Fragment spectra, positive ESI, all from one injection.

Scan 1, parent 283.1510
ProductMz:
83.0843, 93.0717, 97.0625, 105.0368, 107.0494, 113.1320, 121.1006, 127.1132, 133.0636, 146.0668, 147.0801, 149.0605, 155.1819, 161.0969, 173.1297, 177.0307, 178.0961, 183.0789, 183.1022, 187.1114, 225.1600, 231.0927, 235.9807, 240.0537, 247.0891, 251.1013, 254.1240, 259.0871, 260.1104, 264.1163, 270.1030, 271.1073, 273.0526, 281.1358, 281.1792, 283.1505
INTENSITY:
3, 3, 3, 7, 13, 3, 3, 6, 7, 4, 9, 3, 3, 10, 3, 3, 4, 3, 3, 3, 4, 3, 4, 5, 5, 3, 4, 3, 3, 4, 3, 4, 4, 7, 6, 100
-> By mass alone: 121.1006 C9H13+, 113.1320 C8H17+. No confident formula. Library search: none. Elutes at 3.1 min.

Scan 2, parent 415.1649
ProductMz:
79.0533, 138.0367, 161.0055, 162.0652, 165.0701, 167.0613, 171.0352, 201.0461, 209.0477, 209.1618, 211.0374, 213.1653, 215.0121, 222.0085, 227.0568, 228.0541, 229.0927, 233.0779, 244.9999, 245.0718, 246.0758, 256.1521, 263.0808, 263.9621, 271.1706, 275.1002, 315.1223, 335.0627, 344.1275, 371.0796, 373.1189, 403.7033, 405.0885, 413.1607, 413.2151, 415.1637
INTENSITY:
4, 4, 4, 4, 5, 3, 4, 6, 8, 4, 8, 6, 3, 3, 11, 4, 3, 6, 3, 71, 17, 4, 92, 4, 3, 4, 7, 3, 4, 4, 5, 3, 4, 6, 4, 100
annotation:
C6H7+, -, -, -, C13H9+, -, -, -, -, -, -, -, -, -, C13H9NO3+•, -, -, -, -, C16H9N2O+ loss of C9H14O3, -, -, C16H11N2O2+ loss of C9H12O2, -, -, -, -, -, C22H18NO3+ loss of C3H5NO, -, C22H17N2O4+ loss of C3H6, -, -, -, -, C25H23N2O4+ precursor
-> Tentative composition C25H23N2O4+. Elutes at 3.0 min.
Structure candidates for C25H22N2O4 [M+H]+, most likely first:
Cc1ccccc1OCCOC(=O)c1ccccc1Cc1nc2ccccc2c(=O)[nH]1 (14%)
not listed (86%)

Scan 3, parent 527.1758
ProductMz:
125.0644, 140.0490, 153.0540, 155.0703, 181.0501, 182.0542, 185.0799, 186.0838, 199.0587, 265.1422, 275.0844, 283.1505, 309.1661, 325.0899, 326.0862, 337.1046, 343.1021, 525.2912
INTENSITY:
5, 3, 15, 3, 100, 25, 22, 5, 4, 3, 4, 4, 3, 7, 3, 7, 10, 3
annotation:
-, -, C8H9O3+, -, C9H9O4+, -, C9H13O4+, -, C9H11O5+, -, -, -, -, C15H17O8+, -, -, C15H19O9+ loss of C9H12O4, -
-> Tentatively COc1cc(C(=O)OCC2OC(Oc3cc(OC)c(OC)c(OC)c3)C(O)C(O)C2O)cc(OC)c1O or a related isomer (C24H30O13, [M+H]+). Class: Tannins. Elutes at 2.9 min.
Structure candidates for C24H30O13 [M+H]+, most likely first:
COc1cc(C(=O)OCC2OC(Oc3cc(OC)c(OC)c(OC)c3)C(O)C(O)C2O)cc(OC)c1O (12%)
COc1cc(OC)c(OC2OC(COC(=O)c3cc(OC)c(O)c(OC)c3)C(O)C(O)C2O)c(OC)c1 (in silico) (4%)
not listed (84%)

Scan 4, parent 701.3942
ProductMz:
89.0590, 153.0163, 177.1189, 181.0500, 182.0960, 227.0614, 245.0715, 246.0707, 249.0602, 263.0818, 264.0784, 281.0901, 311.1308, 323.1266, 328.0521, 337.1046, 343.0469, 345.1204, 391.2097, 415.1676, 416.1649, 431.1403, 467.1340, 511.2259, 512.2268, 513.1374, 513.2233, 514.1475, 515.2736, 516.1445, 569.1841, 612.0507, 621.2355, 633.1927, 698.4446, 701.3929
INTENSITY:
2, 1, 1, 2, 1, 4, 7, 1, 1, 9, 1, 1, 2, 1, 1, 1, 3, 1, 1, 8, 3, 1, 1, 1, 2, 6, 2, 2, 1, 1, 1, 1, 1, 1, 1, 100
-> Tentative composition C30H62NaO16+. This ion alone may not settle the call. Elutes at 2.9 min.

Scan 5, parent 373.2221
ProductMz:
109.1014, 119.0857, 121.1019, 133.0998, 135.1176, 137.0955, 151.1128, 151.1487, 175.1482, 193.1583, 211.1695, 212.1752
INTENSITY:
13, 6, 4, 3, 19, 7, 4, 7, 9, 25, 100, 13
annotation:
C8H13+, C9H11+, C9H13+, -, -, C9H13O+, -, C11H19+, C13H19+ loss of C6H14O7, C13H21O+ loss of C6H12O6, C13H23O2+ loss of C6H10O5, -
-> Tentatively CC1=C(CCC(C)OC2OC(CO)C(O)C(O)C2O)C(C)(C)CC(=O)C1 or a related isomer (C19H32O7, [M+H]+). Class: Fatty Acyls. Elutes at 3.0 min.
Structure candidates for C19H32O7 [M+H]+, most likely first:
CC1=C(CCC(C)OC2OC(CO)C(O)C(O)C2O)C(C)(C)CC(=O)C1 (56%)
not listed (44%)

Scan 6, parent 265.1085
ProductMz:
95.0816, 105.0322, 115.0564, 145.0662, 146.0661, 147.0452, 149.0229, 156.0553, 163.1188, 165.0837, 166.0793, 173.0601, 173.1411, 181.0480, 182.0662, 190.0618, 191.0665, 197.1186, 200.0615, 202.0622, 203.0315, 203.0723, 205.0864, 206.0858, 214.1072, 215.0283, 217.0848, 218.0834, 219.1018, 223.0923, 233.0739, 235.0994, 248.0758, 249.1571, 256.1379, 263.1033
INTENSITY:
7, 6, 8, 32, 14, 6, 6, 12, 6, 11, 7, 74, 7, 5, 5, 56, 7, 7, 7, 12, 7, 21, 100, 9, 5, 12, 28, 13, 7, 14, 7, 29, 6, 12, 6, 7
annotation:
-, -, -, -, -, -, C8H5O3+ loss of C6H12O2, -, -, -, -, C11H9O2+ loss of C3H8O3, -, -, -, C11H10O3+•, -, -, -, C12H10O3+•, -, -, C12H13O3+ loss of C2H4O2, -, -, -, C13H13O3+ loss of CH4O2, -, C13H15O3+ loss of CH2O2, -, -, -, -, -, -, -
-> The ion is C14H17O5+. This scan alone may not settle the call. Elutes at 2.9 min.

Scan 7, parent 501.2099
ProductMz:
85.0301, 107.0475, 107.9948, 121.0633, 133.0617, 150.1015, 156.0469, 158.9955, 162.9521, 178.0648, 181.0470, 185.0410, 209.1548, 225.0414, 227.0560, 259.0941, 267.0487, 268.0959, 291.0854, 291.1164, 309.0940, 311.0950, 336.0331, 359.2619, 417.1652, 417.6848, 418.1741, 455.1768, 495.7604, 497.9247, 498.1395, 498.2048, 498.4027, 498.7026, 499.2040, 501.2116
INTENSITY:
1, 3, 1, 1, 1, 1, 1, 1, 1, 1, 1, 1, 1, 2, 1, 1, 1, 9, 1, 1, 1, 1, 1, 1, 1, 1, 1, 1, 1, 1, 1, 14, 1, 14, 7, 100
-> Tentative composition C25H34NaO9+. This scan alone may not settle the call. Elutes at 3.0 min.

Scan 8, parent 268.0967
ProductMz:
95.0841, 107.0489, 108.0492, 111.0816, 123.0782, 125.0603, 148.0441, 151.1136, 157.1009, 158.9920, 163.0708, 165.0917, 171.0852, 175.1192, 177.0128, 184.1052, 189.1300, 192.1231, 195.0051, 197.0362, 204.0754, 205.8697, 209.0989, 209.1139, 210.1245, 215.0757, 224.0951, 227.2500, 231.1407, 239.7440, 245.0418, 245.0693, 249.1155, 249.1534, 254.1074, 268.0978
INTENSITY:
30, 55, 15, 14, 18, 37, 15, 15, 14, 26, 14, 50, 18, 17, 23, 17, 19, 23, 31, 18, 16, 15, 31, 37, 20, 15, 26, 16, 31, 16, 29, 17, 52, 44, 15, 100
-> Tentative composition C16H14NO3+. Elutes at 3.0 min.

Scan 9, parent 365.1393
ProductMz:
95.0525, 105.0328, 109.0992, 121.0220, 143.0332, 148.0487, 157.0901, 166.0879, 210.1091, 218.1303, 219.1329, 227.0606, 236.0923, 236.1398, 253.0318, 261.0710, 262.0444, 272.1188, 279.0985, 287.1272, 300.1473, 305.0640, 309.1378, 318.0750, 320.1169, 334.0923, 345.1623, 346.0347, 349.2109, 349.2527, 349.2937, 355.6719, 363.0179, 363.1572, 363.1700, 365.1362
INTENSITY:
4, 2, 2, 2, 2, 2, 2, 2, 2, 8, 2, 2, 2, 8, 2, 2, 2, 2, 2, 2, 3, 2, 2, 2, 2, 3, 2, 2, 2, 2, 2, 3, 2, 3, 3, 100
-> Tentative composition C22H21O5+. May be an in-source fragment. Elutes at 2.9 min.

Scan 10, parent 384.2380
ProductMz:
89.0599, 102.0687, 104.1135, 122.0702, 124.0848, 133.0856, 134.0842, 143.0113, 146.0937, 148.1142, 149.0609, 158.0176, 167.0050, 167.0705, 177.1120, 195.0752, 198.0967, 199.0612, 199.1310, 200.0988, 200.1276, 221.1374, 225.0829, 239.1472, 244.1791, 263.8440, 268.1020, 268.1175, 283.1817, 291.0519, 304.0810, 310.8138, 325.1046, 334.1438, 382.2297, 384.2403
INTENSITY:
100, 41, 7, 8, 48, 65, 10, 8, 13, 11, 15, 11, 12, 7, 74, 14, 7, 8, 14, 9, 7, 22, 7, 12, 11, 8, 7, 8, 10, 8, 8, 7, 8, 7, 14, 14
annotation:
C4H9O2+, -, -, -, -, C6H13O3+, -, -, -, -, -, -, -, C9H11O3+, C8H17O4+, -, C6H16NO6+ loss of C14H18, -, -, -, C10H18NO3+ loss of C10H16O3, C10H21O5+ loss of C10H13NO, -, C10H23O6+ loss of C10H11N, -, -, -, C13H18NO5+ loss of C7H16O, -, -, -, -, -, -, -, C20H34NO6+ precursor
-> Tentative composition C20H34NO6+. Elutes at 3.1 min.

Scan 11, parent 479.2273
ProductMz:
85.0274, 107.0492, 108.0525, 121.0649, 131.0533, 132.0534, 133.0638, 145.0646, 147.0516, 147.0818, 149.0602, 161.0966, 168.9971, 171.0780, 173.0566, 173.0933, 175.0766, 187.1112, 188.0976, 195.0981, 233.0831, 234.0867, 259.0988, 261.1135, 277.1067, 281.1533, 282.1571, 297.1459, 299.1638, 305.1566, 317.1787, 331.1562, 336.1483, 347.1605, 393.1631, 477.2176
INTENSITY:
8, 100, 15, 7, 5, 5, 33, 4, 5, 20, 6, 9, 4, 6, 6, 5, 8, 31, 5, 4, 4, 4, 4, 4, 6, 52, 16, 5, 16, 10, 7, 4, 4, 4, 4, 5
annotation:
C4H5O2+, C7H7O+, -, C8H9O+, -, -, C9H9O+, C10H9O+, -, -, C9H9O2+, C11H13O+, -, -, -, -, -, C13H15O+, -, -, -, -, -, -, C15H17O5+, C19H21O2+ loss of C6H14O7, -, -, C19H23O3+ loss of C6H12O6, -, -, -, -, -, -, -
-> Tentatively OCC1OC(OC(CCc2ccc(O)cc2)CC(O)CCc2ccc(O)cc2)C(O)C(O)C1O or a related isomer (C25H34O9, [M+H]+). Class: Diarylheptanoids. Elutes at 3.0 min.
Structure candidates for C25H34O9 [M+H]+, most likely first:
OCC1OC(OC(CCc2ccc(O)cc2)CC(O)CCc2ccc(O)cc2)C(O)C(O)C1O (32%)
OCC1OC(OC(CCc2ccc(O)cc2)C(O)CCCc2ccc(O)cc2)C(O)C(O)C1O (4%)
not listed (64%)

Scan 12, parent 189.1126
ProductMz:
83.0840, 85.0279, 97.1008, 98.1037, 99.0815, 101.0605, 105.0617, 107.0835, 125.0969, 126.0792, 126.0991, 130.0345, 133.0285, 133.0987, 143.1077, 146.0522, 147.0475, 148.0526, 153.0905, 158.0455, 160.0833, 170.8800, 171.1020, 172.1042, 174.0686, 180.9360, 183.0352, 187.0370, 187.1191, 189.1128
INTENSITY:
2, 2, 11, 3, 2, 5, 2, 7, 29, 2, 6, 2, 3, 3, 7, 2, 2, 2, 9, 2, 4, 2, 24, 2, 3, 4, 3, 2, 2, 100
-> C9H17O4+; most likely C9H16O4 as [M+H]+. No structure assigned. Elutes at 2.9 min.

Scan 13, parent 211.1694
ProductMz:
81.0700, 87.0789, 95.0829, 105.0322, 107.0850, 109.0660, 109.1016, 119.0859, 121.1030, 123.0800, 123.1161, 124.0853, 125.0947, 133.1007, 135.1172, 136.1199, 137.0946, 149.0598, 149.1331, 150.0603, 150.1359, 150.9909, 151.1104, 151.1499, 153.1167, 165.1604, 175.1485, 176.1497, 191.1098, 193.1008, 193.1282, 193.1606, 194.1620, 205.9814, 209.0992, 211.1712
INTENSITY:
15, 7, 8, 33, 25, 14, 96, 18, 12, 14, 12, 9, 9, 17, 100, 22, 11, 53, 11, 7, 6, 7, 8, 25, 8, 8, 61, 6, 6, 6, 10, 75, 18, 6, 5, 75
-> Mass differences fit 2 H2O to 175.1485. By mass alone: 149.1331 C11H17+, 135.1172 C10H15+, 123.1161 C9H15+, 109.1016 C8H13+, 107.0850 C8H11+, 81.0700 C6H9+. No confident formula. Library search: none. Elutes at 3.0 min.

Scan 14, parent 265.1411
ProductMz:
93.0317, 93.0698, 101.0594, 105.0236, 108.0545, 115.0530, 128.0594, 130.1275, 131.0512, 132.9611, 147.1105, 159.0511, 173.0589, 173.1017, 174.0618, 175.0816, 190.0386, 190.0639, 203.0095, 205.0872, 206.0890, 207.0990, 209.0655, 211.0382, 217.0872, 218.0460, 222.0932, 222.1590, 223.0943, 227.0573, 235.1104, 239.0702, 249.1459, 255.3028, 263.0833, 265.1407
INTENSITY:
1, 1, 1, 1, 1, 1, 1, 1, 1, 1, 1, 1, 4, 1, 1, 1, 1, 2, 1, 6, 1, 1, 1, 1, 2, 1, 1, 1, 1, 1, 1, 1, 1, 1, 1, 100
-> Tentative composition C13H22NaO4+. This scan alone may not settle the call. Elutes at 2.9 min.

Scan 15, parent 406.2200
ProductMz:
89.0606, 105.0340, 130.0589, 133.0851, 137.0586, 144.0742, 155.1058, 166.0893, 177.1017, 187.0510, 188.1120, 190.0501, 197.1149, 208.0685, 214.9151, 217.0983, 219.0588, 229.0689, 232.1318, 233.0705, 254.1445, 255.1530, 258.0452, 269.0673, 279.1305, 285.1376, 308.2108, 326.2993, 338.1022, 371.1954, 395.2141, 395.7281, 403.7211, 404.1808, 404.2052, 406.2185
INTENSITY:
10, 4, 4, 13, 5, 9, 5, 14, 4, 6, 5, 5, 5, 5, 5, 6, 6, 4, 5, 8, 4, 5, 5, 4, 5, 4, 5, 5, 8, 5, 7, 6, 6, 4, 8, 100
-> Tentative composition C20H33NNaO6+. This ion alone may not settle the call. Elutes at 3.1 min.

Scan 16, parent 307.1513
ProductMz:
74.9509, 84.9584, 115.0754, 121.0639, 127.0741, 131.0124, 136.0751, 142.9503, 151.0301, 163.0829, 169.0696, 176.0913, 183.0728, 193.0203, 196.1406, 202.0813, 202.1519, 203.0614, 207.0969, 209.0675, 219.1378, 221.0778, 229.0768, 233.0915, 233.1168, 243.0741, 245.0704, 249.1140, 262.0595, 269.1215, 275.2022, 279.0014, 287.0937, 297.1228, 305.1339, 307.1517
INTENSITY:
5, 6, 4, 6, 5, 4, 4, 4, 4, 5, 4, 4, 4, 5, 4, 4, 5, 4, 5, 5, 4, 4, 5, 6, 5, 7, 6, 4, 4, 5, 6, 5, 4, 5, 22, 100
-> Tentative composition C15H24NaO5+. This scan alone may not settle the call. Elutes at 2.9 min.

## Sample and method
Organism or sample type: Homo sapiens
MS platform: maXis
Sample: material: feces
Title: Danone fermentation study
